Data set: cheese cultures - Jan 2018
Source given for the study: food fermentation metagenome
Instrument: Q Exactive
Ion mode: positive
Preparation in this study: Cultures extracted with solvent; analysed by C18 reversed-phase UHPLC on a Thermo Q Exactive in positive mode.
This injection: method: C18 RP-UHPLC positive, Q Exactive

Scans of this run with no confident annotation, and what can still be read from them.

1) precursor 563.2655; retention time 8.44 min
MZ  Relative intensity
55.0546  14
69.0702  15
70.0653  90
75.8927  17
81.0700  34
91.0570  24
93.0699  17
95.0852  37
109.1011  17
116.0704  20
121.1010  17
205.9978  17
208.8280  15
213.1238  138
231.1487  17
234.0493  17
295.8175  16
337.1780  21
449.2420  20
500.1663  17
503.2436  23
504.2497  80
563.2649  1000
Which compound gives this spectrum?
Neutral losses: C2H4O2 to 503.2436. By mass alone: 121.1010 C9H13+, 116.0704 C5H10NO2+, 95.0852 C7H11+, 81.0700 C6H9+, 70.0653 C4H8N+. Formula: undetermined. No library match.

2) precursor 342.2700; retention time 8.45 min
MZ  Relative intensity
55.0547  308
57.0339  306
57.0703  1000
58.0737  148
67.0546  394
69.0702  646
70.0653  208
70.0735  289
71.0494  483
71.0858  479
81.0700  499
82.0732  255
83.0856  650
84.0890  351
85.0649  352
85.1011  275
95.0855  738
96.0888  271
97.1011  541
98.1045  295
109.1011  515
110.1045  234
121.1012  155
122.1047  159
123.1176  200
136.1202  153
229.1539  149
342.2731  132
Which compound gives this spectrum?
By mass alone: 97.1011 C7H13+, 95.0855 C7H11+, 83.0856 C6H11+, 69.0702 C5H9+, 57.0703 C4H9+. Formula: undetermined. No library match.

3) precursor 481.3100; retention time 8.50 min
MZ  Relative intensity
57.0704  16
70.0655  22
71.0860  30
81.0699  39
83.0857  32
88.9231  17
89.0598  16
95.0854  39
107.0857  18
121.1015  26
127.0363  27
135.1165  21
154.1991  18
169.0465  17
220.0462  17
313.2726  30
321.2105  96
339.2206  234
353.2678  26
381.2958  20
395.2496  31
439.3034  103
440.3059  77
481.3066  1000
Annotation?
By mass alone: 121.1015 C9H13+, 95.0854 C7H11+, 83.0857 C6H11+, 81.0699 C6H9+, 71.0860 C5H11+. Formula: undetermined. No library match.

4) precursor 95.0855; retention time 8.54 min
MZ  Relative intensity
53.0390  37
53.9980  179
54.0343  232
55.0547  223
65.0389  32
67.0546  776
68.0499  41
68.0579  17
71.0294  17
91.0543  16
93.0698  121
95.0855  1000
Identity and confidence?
Neutral losses: C2H4 to 67.0546. The ion is C7H11+. A better scan would help confirm this.
Ranked candidates for C7H12O [M+H-H2O]+: 2E,4Z-Heptadien-1-ol, CCC=CC=CCO, p=0.12; none of these, p=0.88

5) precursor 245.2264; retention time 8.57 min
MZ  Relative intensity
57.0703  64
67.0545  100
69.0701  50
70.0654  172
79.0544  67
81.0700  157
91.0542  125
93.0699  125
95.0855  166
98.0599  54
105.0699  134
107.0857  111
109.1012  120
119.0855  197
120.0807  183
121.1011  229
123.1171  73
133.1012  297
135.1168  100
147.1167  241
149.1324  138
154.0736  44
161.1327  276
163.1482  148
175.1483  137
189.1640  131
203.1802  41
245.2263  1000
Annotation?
Neutral losses: C3H6 to 203.1802, C4H8 to 189.1640. By mass alone: 161.1327 C12H17+, 147.1167 C11H15+, 133.1012 C10H13+, 121.1011 C9H13+, 119.0855 C9H11+. Formula: undetermined. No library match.

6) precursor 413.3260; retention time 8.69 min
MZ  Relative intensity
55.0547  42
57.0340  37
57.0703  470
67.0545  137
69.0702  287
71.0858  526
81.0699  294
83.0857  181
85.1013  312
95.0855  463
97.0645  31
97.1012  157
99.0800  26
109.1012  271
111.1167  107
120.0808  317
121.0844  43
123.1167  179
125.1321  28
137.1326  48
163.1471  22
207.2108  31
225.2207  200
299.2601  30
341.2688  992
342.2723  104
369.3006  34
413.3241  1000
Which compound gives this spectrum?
By mass alone: 95.0855 C7H11+, 85.1013 C6H13+, 71.0858 C5H11+, 57.0703 C4H9+. Tentative formulas, best first: C24H45O5+ (88% of fragment height). Top candidate: [M+H]+ of C24H44O5. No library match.

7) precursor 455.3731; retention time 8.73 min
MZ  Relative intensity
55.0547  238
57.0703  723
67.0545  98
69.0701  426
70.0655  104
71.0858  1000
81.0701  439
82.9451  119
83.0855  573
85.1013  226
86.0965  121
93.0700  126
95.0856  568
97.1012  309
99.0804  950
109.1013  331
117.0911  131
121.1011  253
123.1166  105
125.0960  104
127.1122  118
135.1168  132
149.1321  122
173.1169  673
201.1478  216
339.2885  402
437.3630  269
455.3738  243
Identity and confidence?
Neutral losses: H2O to 437.3630. By mass alone: 99.0804 C6H11O+, 95.0856 C7H11+, 83.0855 C6H11+, 71.0858 C5H11+, 57.0703 C4H9+. Formula: undetermined. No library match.

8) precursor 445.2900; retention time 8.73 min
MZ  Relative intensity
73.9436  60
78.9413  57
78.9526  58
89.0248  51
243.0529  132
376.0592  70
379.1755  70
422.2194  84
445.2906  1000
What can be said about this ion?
Best ion formula, uncertain: C25H42NaO5+. Another ion of the same compound would help confirm this.
